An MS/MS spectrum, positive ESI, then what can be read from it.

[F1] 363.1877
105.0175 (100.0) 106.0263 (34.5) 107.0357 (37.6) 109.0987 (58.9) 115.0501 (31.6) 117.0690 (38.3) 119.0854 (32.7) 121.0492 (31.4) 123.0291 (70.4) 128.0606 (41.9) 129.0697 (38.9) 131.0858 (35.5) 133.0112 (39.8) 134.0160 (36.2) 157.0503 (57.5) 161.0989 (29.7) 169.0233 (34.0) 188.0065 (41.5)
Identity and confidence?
Small ions: 169.0233 C6H5N2O4+, 131.0858 C10H11+, 119.0854 C9H11+, 105.0175 C3H5O4+. Formula: undetermined. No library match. Retention 272 s.

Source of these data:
Organism or sample type: Tasmannia piperita
MS platform: Xevo G2 XS Tof
Preparation in this study: Plant extract analysed by UPLC-QTOF (Xevo G2 XS) in data-dependent acquisition mode.
Sample: material: plant extract
Study: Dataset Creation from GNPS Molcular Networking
